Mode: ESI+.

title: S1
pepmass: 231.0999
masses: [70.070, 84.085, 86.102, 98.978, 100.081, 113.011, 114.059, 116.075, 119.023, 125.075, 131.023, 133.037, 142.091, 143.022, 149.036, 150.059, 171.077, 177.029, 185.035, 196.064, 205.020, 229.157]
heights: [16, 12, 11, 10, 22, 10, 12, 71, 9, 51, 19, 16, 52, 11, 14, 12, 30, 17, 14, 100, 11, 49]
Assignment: Tentative composition C9H15N2O5+. This spectrum alone may not be enough to confirm it. Some main peaks are unassigned, so the spectrum may be mixed. tR 0.4 min.

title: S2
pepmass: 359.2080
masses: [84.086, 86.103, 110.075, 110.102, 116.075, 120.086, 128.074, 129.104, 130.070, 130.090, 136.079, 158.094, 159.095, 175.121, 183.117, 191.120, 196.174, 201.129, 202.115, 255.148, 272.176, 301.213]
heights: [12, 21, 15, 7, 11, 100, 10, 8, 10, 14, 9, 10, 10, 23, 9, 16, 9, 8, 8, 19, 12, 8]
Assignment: Unassigned. tR 3.2 min.

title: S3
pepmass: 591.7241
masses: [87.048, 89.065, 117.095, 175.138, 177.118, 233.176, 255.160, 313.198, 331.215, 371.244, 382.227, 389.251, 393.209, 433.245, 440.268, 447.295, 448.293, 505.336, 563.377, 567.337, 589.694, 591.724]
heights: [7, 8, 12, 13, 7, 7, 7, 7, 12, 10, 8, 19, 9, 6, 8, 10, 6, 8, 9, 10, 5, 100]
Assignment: Unassigned. tR 8.7 min.

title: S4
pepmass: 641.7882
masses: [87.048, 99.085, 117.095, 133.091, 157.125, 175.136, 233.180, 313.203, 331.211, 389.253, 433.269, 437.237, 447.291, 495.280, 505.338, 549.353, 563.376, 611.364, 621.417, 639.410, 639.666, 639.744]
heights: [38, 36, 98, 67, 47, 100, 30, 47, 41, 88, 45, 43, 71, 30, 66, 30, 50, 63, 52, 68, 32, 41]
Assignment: Unknown. tR 9.0 min.

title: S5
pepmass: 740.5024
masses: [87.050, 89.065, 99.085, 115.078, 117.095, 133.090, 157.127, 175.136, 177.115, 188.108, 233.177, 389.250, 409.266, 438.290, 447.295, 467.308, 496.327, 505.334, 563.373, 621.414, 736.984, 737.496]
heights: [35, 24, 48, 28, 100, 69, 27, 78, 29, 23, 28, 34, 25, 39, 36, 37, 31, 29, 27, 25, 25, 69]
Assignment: No annotation. tR 9.2 min.

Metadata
Source: Mus musculus
MS platform: impact
Method: LC-MS C18 positive ESI, maXis Impact
Latitude and longitude as deposited: 32.84 N, 117.26 W
Time: day 3 post-infection
Extract: 50% methanol
Treatment: uninfected control
Infection phase: post
Material: feces
Health: healthy
